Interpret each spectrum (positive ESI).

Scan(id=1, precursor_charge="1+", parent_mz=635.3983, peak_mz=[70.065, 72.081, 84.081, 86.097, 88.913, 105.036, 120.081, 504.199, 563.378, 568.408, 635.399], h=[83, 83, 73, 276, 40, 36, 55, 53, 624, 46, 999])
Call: Low-mass fragments fit 120.081 C8H10N+, 86.097 C5H12N+, 84.081 C5H10N+, 72.081 C4H10N+, 70.065 C4H8N+. Often a marker: 86.097 (leucine or isoleucine immonium); isomers are possible. Retention time: 315 s.

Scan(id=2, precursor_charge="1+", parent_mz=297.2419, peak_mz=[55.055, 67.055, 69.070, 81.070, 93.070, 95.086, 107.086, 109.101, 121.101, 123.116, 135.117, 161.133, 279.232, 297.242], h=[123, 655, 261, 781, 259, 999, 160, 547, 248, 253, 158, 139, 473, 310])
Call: A weak lead: FA 18:1;O2, C18H34O4, [M+H-H2O]+. Retention time: 315 s.
Peak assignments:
55.055 C4H7+
67.055 C5H7+
69.070 C5H9+
81.070 C6H9+
93.070 C7H9+
95.086 C7H11+
107.086 C8H11+
109.101 C8H13+
121.101 C9H13+
123.116 C9H15+
135.117 C10H15+
161.133 C12H17+
279.232 C18H31O2+ (loss of H2O)
297.242 C18H33O3+ precursor

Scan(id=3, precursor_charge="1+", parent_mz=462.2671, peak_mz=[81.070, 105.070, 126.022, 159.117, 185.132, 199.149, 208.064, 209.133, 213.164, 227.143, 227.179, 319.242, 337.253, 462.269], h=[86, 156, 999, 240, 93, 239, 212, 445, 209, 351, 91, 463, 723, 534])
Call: Ion formula probably C26H40NO4S+. Retention time: 316 s.
Peak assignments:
81.070 C6H9+
105.070 C8H9+
126.022 C2H8NO3S+
159.117 C12H15+
185.132 C14H17+
199.149 C15H19+
208.064 C7H14NO4S+
209.133 C16H17+
213.164 C16H21+
227.143 C16H19O+
227.179 C17H23+
319.242 C24H31+
337.253 C24H33O+
462.269 C26H40NO4S+ precursor

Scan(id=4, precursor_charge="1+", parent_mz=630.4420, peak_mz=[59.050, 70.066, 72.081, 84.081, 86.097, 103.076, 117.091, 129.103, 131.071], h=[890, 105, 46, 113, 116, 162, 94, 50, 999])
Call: Ion formula probably C30H64NO12+. Retention time: 316 s.
Peak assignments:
59.050 C3H7O+
103.076 C5H11O2+
117.091 C6H13O2+
131.071 C6H11O3+
Ranked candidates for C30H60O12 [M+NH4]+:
CC(O)COC(C)COC(C)COC(C)COC(C)COC(C)COC(C)COC(C)COC(C)COC(C)C(=O)O (in silico) (0.07)
CC(O)COC(C)COC(C)COC(C)COC(C)COC(C)COC(C)COC(C)COC(C)COCCC(=O)O (0.04)
other (0.89)

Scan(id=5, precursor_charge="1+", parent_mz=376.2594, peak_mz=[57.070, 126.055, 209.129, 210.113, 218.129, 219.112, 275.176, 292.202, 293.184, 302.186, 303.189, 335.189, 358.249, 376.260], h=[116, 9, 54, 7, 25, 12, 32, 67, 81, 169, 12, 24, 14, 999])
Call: Likely CC(C)(C)C(=O)Nc1cc(NC(=O)C(C)(C)C)cc(NC(=O)C(C)(C)C)c1 (C21H33N3O3, [M+H]+). Retention time: 317 s.
Peak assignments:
57.070 C4H9+ from *C(C)(C)C
126.055 C6H8NO2+
209.129 C11H17N2O2+
210.113 C11H16NO3+
218.129 C12H16N3O+
219.112 C12H15N2O2+
275.176 C16H23N2O2+ from *c1cc(NC(=O)C(C)(C)C)cc(NC(=O)C(C)(C)C)c1
292.202 C16H26N3O2+ from *Nc1cc(NC(=O)C(C)(C)C)cc(NC(=O)C(C)(C)C)c1
302.186 C17H24N3O2+ (loss of C4H10O)
358.249 C21H32N3O2+ (loss of H2O)
376.260 C21H34N3O3+ precursor
Ranked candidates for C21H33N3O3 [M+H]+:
CC(C)(C)C(=O)Nc1cc(NC(=O)C(C)(C)C)cc(NC(=O)C(C)(C)C)c1 (0.75)
other (0.25)

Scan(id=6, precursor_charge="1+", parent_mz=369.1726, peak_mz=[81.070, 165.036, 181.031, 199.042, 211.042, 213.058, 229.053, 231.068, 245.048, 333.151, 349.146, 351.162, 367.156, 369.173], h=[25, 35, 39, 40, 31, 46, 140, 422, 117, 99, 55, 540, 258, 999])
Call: Likely iron adduct ion: FeC18H33O4+. Retention time: 317 s.

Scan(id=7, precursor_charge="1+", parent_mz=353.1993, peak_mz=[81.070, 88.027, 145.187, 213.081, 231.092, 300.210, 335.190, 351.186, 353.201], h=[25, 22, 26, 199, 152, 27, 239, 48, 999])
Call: Likely metal adduct ion. Retention time: 317 s.

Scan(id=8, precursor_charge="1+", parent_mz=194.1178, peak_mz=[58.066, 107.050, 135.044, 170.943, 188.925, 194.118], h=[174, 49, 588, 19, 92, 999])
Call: Tentatively (4-carboxyphenyl)methyl-trimethylazanium, C[N+](C)(C)Cc1ccc(C(=O)O)cc1 (C11H16NO2, [M]+). Retention time: 325 s.
Peak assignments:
58.066 C3H8N+
107.050 C7H7O+ (loss of C4H9NO)
135.044 C8H7O2+ (loss of C3H9N)
194.118 C11H16NO2+ precursor
Ranked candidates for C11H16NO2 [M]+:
(4-carboxyphenyl)methyl-trimethylazanium, C[N+](C)(C)Cc1ccc(C(=O)O)cc1 (0.57)
(3-carboxyphenyl)methyl-trimethylazanium, C[N+](C)(C)Cc1cccc(C(=O)O)c1 (0.06)
other (0.37)

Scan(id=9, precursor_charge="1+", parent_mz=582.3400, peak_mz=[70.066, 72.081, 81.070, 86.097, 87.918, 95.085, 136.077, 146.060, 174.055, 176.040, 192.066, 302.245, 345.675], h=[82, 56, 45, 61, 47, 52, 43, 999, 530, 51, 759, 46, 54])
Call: Ion formula probably C34H48NO7+. Retention time: 326 s.
Peak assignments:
70.066 C4H8N+
72.081 C4H10N+
81.070 C6H9+
86.097 C5H12N+
95.085 C7H11+
146.060 C9H8NO+
174.055 C10H8NO2+
192.066 C10H10NO3+

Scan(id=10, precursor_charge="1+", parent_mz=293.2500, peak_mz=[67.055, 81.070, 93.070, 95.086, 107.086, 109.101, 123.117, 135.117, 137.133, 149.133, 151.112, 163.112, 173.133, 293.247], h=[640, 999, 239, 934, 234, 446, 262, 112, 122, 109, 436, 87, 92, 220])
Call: Ion formula probably C19H33O2+. Retention time: 332 s.
Peak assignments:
67.055 C5H7+
81.070 C6H9+
93.070 C7H9+
95.086 C7H11+
107.086 C8H11+
109.101 C8H13+
123.117 C9H15+
135.117 C10H15+
137.133 C10H17+
149.133 C11H17+
151.112 C10H15O+
163.112 C11H15O+
293.247 C19H33O2+ precursor

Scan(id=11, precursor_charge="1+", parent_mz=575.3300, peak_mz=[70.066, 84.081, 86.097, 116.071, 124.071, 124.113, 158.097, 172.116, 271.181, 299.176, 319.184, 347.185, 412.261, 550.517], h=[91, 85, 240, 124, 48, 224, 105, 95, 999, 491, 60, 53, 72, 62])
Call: Low-mass fragments fit 158.097 C11H12N+, 124.113 C8H14N+, 116.071 C5H10NO2+, 86.097 C5H12N+, 84.081 C5H10N+, 70.066 C4H8N+. Often a marker: 86.097 (leucine or isoleucine immonium); isomers are possible. Candidate ion formulas, none certain: C29H48N2NaO8+, score 0.33. Retention time: 333 s.

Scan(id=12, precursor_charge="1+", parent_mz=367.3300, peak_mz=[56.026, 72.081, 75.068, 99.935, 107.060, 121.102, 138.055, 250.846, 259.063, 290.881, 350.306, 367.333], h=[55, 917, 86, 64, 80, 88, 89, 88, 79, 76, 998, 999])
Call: Ion formula probably C22H43N2O2+. Retention time: 333 s.
Peak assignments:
72.081 C4H10N+
107.060 C6H7N2+
121.102 C9H13+
138.055 C7H8NO2+
350.306 C22H40NO2+ (loss of NH3)
367.333 C22H43N2O2+ precursor

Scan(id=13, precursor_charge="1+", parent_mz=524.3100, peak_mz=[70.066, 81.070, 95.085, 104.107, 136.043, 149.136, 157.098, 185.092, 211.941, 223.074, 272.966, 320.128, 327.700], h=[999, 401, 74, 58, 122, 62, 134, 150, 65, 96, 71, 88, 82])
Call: Low-mass fragments fit 157.098 C7H13N2O2+, 104.107 C5H14NO+, 95.085 C7H11+, 81.070 C6H9+, 70.066 C4H8N+. Often a marker: 70.066 (proline immonium); isomers are possible. Retention time: 333 s.

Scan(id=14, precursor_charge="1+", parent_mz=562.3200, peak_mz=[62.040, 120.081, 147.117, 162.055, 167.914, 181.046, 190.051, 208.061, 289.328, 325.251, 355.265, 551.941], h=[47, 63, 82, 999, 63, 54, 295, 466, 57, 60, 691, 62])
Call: Low-mass fragments fit 147.117 C11H15+, 120.081 C8H10N+. Retention time: 335 s.

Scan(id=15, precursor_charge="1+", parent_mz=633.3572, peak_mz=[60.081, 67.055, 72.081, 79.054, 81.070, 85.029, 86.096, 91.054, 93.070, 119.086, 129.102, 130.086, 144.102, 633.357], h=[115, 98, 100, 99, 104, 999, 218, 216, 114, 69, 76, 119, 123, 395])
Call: Low-mass fragments fit 144.102 C7H14NO2+, 130.086 C6H12NO2+, 129.102 C6H13N2O+, 119.086 C9H11+, 93.070 C7H9+, 91.054 C7H7+, 86.096 C5H12N+, 85.029 C4H5O2+, 81.070 C6H9+, 79.054 C6H7+, 72.081 C4H10N+, 67.055 C5H7+, 60.081 C3H10N+. Often a marker: 91.054 (benzyl or tropylium), 86.096 (leucine or isoleucine immonium), 85.029 (the acylcarnitine marker); isomers are possible. Candidate ion formulas, none certain: C34H53N2O7S+, score 0.25. Retention time: 335 s.

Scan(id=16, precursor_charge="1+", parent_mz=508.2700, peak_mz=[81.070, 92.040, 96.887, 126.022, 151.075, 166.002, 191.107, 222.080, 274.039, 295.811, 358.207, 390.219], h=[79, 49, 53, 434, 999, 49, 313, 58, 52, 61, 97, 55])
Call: Ion formula probably C27H42NO6S+. A better scan would help confirm this. Retention time: 335 s.
Peak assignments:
81.070 C6H9+
126.022 C2H8NO3S+
151.075 C9H11O2+
191.107 C12H15O2+
222.080 C8H16NO4S+
274.039 C10H12NO6S+
358.207 C18H32NO4S+
Ranked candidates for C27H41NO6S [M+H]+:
CC(=CCCC1(C)CCc2cc(O)c(C)c(C)c2O1)CCC=C(C)CCC(=O)NCCS(=O)(=O)O (in silico) (0.11)
other (0.89)

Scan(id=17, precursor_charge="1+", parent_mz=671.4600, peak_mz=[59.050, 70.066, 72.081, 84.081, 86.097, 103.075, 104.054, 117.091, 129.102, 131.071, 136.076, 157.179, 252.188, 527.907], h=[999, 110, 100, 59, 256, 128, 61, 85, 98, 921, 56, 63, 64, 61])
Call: Low-mass fragments fit 131.071 C6H11O3+, 129.102 C6H13N2O+, 117.091 C6H13O2+, 86.097 C5H12N+, 84.081 C5H10N+, 72.081 C4H10N+, 70.066 C4H8N+, 59.050 C3H7O+. Often a marker: 86.097 (leucine or isoleucine immonium); isomers are possible. Candidate ion formulas, none certain: C34H63N4O9+, score 0.13. Retention time: 336 s.

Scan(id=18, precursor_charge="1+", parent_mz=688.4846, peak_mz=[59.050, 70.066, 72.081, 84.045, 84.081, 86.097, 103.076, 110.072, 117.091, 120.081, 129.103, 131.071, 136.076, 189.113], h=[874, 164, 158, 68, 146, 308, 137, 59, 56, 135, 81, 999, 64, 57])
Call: The ion is C33H70NO13+. A better scan would help confirm this. Retention time: 336 s.
Peak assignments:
59.050 C3H7O+
103.076 C5H11O2+
117.091 C6H13O2+
131.071 C6H11O3+
189.113 C9H17O4+

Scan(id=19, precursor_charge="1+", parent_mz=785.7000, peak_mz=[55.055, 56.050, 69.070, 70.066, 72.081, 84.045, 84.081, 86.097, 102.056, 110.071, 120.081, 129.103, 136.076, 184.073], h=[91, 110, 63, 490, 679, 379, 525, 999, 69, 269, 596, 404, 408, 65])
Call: Low-mass fragments fit 136.076 C8H10NO+, 129.103 C6H13N2O+, 120.081 C8H10N+, 110.071 C5H8N3+, 102.056 C4H8NO2+, 86.097 C5H12N+, 84.081 C5H10N+, 84.045 C4H6NO+, 72.081 C4H10N+, 70.066 C4H8N+, 69.070 C5H9+, 56.050 C3H6N+, 55.055 C4H7+. Often a marker: 136.076 (tyrosine immonium), 120.081 (phenylalanine immonium), 110.071 (histidine immonium); isomers are possible. Retention time: 338 s.

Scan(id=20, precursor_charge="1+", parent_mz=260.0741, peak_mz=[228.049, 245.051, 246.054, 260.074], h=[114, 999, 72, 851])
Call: Ion formula probably C14H14NO2S+. Retention time: 338 s.
Peak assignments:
228.049 C13H10NOS+ (loss of CH4O)
245.051 C13H11NO2S+•
260.074 C14H14NO2S+ precursor

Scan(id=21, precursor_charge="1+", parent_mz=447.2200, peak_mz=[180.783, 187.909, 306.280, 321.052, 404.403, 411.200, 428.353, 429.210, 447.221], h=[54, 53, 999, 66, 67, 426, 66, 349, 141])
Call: Ion formula probably C26H28FN4O2+. A better scan would help confirm this. Much of the strong signal is not assigned to this ion. Retention time: 339 s.

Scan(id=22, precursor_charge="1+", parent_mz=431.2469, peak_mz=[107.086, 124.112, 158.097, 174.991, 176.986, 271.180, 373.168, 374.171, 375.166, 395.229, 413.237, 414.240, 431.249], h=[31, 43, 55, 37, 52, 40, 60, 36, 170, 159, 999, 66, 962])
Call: Ion formula probably C28H32FN2O+. A better scan would help confirm this. Retention time: 341 s.
Peak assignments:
124.112 C8H14N+
413.237 C28H30FN2+ (loss of H2O)
431.249 C28H32FN2O+ precursor

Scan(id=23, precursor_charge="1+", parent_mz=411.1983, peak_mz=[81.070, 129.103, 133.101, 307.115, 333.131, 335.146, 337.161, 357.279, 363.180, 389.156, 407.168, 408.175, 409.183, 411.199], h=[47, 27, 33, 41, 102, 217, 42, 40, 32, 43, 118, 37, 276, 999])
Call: Low-mass fragments fit 133.101 C10H13+, 129.103 C6H13N2O+, 81.070 C6H9+. Retention time: 341 s.

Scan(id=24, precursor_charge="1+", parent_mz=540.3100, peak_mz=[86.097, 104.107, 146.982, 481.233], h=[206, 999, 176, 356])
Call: Low-mass fragments fit 104.107 C5H14NO+, 86.097 C5H12N+. Often a marker: 104.107 (choline), 86.097 (leucine or isoleucine immonium); isomers are possible. Retention time: 341 s.

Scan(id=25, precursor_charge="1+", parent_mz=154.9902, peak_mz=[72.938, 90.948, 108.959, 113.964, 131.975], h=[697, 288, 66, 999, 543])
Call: Likely inorganic or metal-containing ion. Retention time: 342 s.

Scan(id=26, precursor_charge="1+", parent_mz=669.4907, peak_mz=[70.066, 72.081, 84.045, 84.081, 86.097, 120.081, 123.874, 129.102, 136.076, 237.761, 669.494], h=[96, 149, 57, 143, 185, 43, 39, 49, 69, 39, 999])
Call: Low-mass fragments fit 136.076 C8H10NO+, 120.081 C8H10N+, 86.097 C5H12N+, 84.081 C5H10N+, 84.045 C4H6NO+, 72.081 C4H10N+, 70.066 C4H8N+. Often a marker: 136.076 (tyrosine immonium), 120.081 (phenylalanine immonium), 86.097 (leucine or isoleucine immonium); isomers are possible. Retention time: 342 s.

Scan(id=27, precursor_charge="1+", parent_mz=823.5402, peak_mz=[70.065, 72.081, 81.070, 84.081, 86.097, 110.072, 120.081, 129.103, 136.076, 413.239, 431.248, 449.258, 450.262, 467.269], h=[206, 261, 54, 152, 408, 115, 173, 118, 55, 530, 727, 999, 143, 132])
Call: Low-mass fragments fit 136.076 C8H10NO+, 129.103 C6H13N2O+, 120.081 C8H10N+, 86.097 C5H12N+, 84.081 C5H10N+, 81.070 C6H9+, 72.081 C4H10N+, 70.065 C4H8N+. Often a marker: 120.081 (phenylalanine immonium), 86.097 (leucine or isoleucine immonium), 84.081 (lysine or pipecolate immonium); isomers are possible. Retention time: 343 s.

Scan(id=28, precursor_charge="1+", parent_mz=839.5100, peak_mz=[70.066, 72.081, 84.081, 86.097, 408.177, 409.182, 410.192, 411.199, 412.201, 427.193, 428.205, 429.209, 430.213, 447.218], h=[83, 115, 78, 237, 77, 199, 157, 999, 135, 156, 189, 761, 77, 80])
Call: Low-mass fragments fit 86.097 C5H12N+, 84.081 C5H10N+, 72.081 C4H10N+, 70.066 C4H8N+. Often a marker: 86.097 (leucine or isoleucine immonium); isomers are possible. Retention time: 343 s.

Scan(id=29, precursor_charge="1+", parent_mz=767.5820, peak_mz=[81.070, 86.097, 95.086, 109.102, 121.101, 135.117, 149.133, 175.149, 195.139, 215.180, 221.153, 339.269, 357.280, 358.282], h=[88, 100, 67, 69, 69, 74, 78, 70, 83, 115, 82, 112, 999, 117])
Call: Low-mass fragments fit 149.133 C11H17+, 135.117 C10H15+, 121.101 C9H13+, 109.102 C8H13+, 95.086 C7H11+, 86.097 C5H12N+, 81.070 C6H9+. Retention time: 344 s.

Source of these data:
Source: Mus musculus
Mass spectrometer: Q Exactive
Preparation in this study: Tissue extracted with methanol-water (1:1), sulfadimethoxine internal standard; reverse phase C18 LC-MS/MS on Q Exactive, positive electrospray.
Extract: methanol-water (1:1)
Method: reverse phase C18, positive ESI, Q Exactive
Study: ABX 3D Mouse Plates 1-16
Keywords: 3DMouse
